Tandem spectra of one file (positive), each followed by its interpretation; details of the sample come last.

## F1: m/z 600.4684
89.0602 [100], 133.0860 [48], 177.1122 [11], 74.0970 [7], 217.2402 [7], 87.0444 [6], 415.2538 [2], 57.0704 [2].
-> Likely Polidocanol, CCCCCCCCCCCCOCCOCCOCCOCCOCCOCCOCCOCCOCCO or a close isomer (C30H62O10, [M+NH4]+). Class: Organooxygen compounds. It comes off at 10.3 min.
Candidates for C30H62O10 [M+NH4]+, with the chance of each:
  Polidocanol, CCCCCCCCCCCCOCCOCCOCCOCCOCCOCCOCCOCCOCCO: 0.88
  other: 0.12

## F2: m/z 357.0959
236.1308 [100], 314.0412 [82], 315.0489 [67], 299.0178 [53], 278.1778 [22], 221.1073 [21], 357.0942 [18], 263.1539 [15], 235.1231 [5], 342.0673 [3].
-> Tentative composition C19H22BrN2+. It comes off at 10.4 min.

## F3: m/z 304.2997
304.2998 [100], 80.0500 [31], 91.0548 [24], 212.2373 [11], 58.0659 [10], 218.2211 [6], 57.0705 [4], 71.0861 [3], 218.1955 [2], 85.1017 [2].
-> [M]+ of C21H38N; a weak lead is Benzododecinium, CCCCCCCCCCCC[N+](C)(C)Cc1ccccc1 or something close to it. It comes off at 10.4 min.
Candidates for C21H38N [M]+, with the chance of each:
  Benzododecinium, CCCCCCCCCCCC[N+](C)(C)Cc1ccccc1: 0.69
  Cetylpyridinium, CCCCCCCCCCCCCCCC[n+]1ccccc1: 0.06
  other: 0.25

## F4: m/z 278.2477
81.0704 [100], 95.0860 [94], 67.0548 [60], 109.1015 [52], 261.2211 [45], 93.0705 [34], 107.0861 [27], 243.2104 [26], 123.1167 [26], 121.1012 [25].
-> Fragments: 95.0860 C7H11+, 81.0704 C6H9+, 67.0548 C5H7+. Probably FA 18:3 amide, C18H31NO, as [M+H]+. It comes off at 10.4 min.

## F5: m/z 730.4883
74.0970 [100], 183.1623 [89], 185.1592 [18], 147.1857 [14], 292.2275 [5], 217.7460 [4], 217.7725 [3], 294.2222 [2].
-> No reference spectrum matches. Candidate ion formulas, none certain: C42H68NO9+, score 0.57. Top candidate: [M+H]+ of C42H67NO9. Fragments with one fitting formula: 74.0970 C4H12N+. It comes off at 10.4 min.

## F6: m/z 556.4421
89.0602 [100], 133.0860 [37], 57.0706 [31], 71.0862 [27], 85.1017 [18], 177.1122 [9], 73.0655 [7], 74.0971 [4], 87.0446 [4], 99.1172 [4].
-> Main product ions: 133.0860 C6H13O3+, 89.0602 C4H9O2+. Likely Octaethylene glycol monododecyl ether, CCCCCCCCCCCCOCCOCCOCCOCCOCCOCCOCCOCCO or a close isomer (C28H58O9, [M+NH4]+). It comes off at 10.5 min.
Candidates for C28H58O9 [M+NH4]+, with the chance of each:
  Octaethylene glycol monododecyl ether, CCCCCCCCCCCCOCCOCCOCCOCCOCCOCCOCCOCCO: 0.74
  other: 0.26

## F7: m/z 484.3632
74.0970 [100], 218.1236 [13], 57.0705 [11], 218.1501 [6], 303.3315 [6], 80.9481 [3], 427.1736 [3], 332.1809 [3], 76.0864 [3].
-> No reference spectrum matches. Candidate ion formulas, none certain: C27H50NO6+, score 0.62. Assuming C27H50NO6+: fragments: 74.0970 C4H12N+, 57.0705 C4H9+. It comes off at 10.5 min.

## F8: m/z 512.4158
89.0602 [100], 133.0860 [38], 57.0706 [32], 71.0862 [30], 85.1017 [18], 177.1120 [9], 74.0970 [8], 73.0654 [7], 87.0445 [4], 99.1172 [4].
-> [M+NH4]+ of C26H54O8; a weak lead is Dodecylheptaglycol, CCCCCCCCCCCCOCCOCCOCCOCCOCCOCCOCCO or something close to it. Class: Organooxygen compounds. It comes off at 10.5 min.
Candidates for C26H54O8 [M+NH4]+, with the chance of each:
  Dodecylheptaglycol, CCCCCCCCCCCCOCCOCCOCCOCCOCCOCCOCCO: 0.53
  other: 0.47

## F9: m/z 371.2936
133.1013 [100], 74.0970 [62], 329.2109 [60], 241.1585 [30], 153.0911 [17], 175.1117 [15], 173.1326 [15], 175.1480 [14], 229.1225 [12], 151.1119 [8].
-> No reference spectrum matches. No confident formula. Fragments with one fitting formula: 173.1326 C13H17+, 151.1119 C10H15O+, 133.1013 C10H13+, 74.0970 C4H12N+. It comes off at 10.5 min.

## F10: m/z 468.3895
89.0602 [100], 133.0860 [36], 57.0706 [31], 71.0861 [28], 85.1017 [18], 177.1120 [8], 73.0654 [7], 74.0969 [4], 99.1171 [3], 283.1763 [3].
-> [M+NH4]+ of C24H50O7; a weak lead is Hexaethylene glycol monododecyl ether, CCCCCCCCCCCCOCCOCCOCCOCCOCCOCCO or something close to it. Class: Organooxygen compounds. It comes off at 10.5 min.
Candidates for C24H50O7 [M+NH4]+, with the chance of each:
  Hexaethylene glycol monododecyl ether, CCCCCCCCCCCCOCCOCCOCCOCCOCCOCCO: 0.57
  other: 0.43

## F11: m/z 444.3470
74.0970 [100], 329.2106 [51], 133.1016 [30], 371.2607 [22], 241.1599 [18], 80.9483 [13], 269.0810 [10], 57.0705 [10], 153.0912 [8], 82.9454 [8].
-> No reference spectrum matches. No confident formula. Fragments with one fitting formula: 133.1016 C10H13+, 74.0970 C4H12N+, 57.0705 C4H9+. It comes off at 10.5 min.

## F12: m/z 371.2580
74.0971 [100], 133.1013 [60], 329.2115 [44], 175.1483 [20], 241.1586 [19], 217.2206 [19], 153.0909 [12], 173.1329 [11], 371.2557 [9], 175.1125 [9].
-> Peaks explained: 329.2115 C21H29O3+, 175.1483 C13H19+, 133.1013 C10H13+. Ion formula C24H35O3+; adduct and structure open. It comes off at 10.5 min.

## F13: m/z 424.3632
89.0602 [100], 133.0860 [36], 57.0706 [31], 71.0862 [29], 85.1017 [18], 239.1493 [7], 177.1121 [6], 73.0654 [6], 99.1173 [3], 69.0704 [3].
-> [M+NH4]+ of C22H46O6; a weak lead is Laureth-5, CCCCCCCCCCCCOCCOCCOCCOCCOCCO or something close to it. Class: Organooxygen compounds. It comes off at 10.5 min.
Candidates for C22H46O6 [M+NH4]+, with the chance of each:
  Laureth-5, CCCCCCCCCCCCOCCOCCOCCOCCOCCO: 0.69
  CCCCCC(C)CCCCCOCCOCCOCCOCCOCCO: 0.07
  CCCCCCCCC(C)CCOCCOCCOCCOCCOCCO: 0.06
  CCCCCCC(C)CCCCOCCOCCOCCOCCOCCO: 0.03
  other: 0.15

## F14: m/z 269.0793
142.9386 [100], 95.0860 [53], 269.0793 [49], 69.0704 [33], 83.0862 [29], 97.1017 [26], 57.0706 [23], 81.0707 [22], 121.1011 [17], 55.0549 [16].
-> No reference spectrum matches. No confident formula. Fragments with one fitting formula: 97.1017 C7H13+, 95.0860 C7H11+, 83.0862 C6H11+, 69.0704 C5H9+, 55.0549 C4H7+. It comes off at 10.5 min.

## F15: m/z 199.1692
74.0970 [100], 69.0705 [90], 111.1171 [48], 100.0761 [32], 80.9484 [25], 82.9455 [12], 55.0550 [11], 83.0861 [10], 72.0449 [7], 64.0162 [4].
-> Peaks explained: 111.1171 C8H15+, 83.0861 C6H11+, 69.0705 C5H9+, 55.0550 C4H7+. Ion formula C12H23O2+; adduct and structure open. It comes off at 10.5 min.

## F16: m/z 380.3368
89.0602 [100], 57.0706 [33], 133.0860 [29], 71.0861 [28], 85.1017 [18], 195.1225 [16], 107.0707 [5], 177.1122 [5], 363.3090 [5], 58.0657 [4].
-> Likely 3,6,9,12-Tetraoxatetracosan-1-ol, CCCCCCCCCCCCOCCOCCOCCOCCO or a close isomer (C20H42O5, [M+NH4]+). Class: Organooxygen compounds. It comes off at 10.5 min.
Candidates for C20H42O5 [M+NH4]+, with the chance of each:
  3,6,9,12-Tetraoxatetracosan-1-ol, CCCCCCCCCCCCOCCOCCOCCOCCO: 0.81
  2-[2-[2-[2-(5-methylundecoxy)ethoxy]ethoxy]ethoxy]ethanol, CCCCCCC(C)CCCCOCCOCCOCCOCCO: 0.05
  other: 0.14

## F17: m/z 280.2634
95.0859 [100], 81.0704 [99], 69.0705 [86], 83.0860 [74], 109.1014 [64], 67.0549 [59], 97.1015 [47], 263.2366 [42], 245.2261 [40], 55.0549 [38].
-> Peaks explained: 95.0859 C7H11+, 83.0860 C6H11+, 81.0704 C6H9+, 69.0705 C5H9+. Tentatively the lipid FA 18:2 amide (C18H33NO, [M+H]+). It comes off at 10.6 min.

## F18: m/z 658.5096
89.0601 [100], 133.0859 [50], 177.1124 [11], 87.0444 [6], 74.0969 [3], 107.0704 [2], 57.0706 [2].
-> Likely formula C33H68O11 ([M+NH4]+, ion C33H72NO11+). Class: Organooxygen compounds. It comes off at 10.6 min.
Candidates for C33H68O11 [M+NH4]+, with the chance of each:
  C13-Alcohol-10-ethoxylate, CCCCCCCCCCCCCOCCOCCOCCOCCOCCOCCOCCOCCOCCOCCO: 0.23
  CCCCCCCCCCCC(C)OCCOCCOCCOCCOCCOCCOCCOCCOCCOCCO: 0.20
  CC(C)CCCCCCCCCCOCCOCCOCCOCCOCCOCCOCCOCCOCCOCCO: 0.05
  other: 0.52

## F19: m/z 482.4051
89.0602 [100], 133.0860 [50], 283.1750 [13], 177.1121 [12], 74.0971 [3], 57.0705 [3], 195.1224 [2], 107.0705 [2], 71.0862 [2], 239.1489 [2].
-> Likely formula C25H52O7 ([M+NH4]+, ion C25H56NO7+). Class: Organooxygen compounds. It comes off at 10.6 min.
Candidates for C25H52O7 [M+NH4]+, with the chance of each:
  CCCCCCCCCCCCCOCCOCCOCCOCCOCCOCCO: 0.27
  CCCCCCCCCCCC(C)OCCOCCOCCOCCOCCOCCO (in silico): 0.08
  other: 0.65

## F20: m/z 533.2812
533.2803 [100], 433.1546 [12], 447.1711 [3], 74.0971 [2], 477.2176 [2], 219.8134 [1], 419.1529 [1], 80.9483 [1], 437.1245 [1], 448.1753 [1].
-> Ion formula C35H37N2O3+; adduct and structure open. It comes off at 10.6 min.

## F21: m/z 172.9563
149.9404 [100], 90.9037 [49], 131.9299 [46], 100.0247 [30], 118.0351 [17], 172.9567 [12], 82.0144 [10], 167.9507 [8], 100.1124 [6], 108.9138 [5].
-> Reads as inorganic or metal-containing ion. It comes off at 10.7 min.

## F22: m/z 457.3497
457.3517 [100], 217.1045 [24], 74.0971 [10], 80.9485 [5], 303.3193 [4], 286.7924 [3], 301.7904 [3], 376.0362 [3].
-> Likely formula C24H50O6 ([M+Na]+, ion C24H50NaO6+). It comes off at 10.7 min.

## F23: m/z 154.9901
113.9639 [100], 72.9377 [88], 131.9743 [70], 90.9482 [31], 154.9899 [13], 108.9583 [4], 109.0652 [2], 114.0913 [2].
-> Reads as inorganic or metal-containing ion. It comes off at 10.7 min.

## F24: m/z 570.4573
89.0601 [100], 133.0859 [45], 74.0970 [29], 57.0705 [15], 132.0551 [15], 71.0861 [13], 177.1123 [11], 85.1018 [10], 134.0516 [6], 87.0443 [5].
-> Fragments: 177.1123 C8H17O4+, 133.0859 C6H13O3+, 89.0601 C4H9O2+, 85.1018 C6H13+, 71.0861 C5H11+, 57.0705 C4H9+. Tentative composition C29H64NO9+. It comes off at 10.7 min.

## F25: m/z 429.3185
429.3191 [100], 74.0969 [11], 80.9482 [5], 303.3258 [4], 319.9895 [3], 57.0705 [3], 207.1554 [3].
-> Ion formula C22H46NaO6+; adduct and structure open. This ion alone may not settle the call. It comes off at 10.7 min.

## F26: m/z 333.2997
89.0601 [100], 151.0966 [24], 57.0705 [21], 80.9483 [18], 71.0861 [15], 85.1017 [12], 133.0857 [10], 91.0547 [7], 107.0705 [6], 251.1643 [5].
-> Main product ions: 151.0966 C6H15O4+, 71.0861 C5H11+, 57.0705 C4H9+. [M+H]+ of C19H40O4; a weak lead is 2-[2-(2-tridecoxyethoxy)ethoxy]ethanol, CCCCCCCCCCCCCOCCOCCOCCO or something close to it. Class: Organooxygen compounds. It comes off at 10.7 min.
Candidates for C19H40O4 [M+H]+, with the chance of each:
  2-[2-(2-tridecoxyethoxy)ethoxy]ethanol, CCCCCCCCCCCCCOCCOCCOCCO: 0.54
  2-[2-[2-(11-methyldodecoxy)ethoxy]ethoxy]ethanol, CC(C)CCCCCCCCCCOCCOCCOCCO: 0.06
  other: 0.40

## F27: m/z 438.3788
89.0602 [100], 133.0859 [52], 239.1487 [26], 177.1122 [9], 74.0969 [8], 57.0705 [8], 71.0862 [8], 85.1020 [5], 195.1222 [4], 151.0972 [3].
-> Peaks explained: 239.1487 C10H23O6+, 85.1020 C6H13+, 71.0862 C5H11+, 57.0705 C4H9+. Likely formula C23H48O6 ([M+NH4]+, ion C23H52NO6+). Class: Organooxygen compounds. It comes off at 10.7 min.
Candidates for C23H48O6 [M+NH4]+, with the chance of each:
  2-[2-[2-[2-(2-tridecoxyethoxy)ethoxy]ethoxy]ethoxy]ethanol, CCCCCCCCCCCCCOCCOCCOCCOCCOCCO: 0.20
  CCCCCCCCCCCC(C)OCCOCCOCCOCCOCCO (in silico): 0.11
  other: 0.69

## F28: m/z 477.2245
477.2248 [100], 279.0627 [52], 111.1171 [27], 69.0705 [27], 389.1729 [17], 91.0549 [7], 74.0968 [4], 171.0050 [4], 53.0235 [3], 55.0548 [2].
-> [M+Na]+ of C27H34O6; a weak lead is CC(C)C(=O)OCC(C)(C)C(OC(=O)c1ccccc1C(=O)OCc1ccccc1)C(C)C or something close to it. It comes off at 10.7 min.
Candidates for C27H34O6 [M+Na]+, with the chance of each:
  CC(C)C(=O)OCC(C)(C)C(OC(=O)c1ccccc1C(=O)OCc1ccccc1)C(C)C: 0.52
  CCCC(=O)OCC(C)(C)C(OC(=O)c1ccccc1C(=O)OCc1ccccc1)C(C)C: 0.06
  other: 0.42

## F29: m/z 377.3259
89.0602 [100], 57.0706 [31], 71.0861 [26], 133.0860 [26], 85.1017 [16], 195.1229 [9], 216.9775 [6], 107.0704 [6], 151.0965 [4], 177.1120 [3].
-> [M+H]+ of C21H44O5; a weak lead is 2-[2-[2-(2-tridecoxyethoxy)ethoxy]ethoxy]ethanol, CCCCCCCCCCCCCOCCOCCOCCOCCO or something close to it. It comes off at 10.8 min.
Candidates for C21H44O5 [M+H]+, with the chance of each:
  2-[2-[2-(2-tridecoxyethoxy)ethoxy]ethoxy]ethanol, CCCCCCCCCCCCCOCCOCCOCCOCCO: 0.58
  other: 0.42

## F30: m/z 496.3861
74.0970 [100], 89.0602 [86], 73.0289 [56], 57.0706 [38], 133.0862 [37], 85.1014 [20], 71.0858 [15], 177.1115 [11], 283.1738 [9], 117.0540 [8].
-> Tentative composition C25H54NO8+. This scan alone may not settle the call. It comes off at 10.8 min.

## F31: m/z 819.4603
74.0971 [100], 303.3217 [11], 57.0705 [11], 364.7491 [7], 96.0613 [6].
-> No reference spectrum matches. No confident formula. Fragments with one fitting formula: 74.0971 C4H12N+, 57.0705 C4H9+. It comes off at 10.8 min.

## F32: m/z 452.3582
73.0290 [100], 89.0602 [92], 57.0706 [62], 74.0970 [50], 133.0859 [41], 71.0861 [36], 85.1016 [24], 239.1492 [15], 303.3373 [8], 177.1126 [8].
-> Tentative composition C23H50NO7+. It comes off at 10.8 min.

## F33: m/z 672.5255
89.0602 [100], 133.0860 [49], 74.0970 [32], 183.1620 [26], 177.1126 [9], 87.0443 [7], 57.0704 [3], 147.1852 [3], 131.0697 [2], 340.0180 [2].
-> Tentative composition C34H74NO11+. It comes off at 10.8 min.

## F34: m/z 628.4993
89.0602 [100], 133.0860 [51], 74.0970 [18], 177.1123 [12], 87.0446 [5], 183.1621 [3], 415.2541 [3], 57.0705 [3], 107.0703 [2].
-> [M+NH4]+ of C32H66O10; a weak lead is CCCCCCCCCCCCCCOCCOCCOCCOCCOCCOCCOCCOCCOCCO or something close to it. Class: Organooxygen compounds. It comes off at 10.8 min.
Candidates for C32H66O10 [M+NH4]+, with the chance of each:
  CCCCCCCCCCCCCCOCCOCCOCCOCCOCCOCCOCCOCCOCCO: 0.53
  other: 0.47

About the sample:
Source given for the study: environmental samples
Instrument: Q Exactive
Preparation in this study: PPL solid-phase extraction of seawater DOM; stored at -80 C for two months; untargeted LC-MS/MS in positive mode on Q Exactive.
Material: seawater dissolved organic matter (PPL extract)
Method: LC-MS/MS positive mode, Q Exactive
Setting: CTD cast seawater
Study: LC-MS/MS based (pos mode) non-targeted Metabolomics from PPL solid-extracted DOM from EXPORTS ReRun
Keywords: dom, EXPORTS, Marine Metabolomics
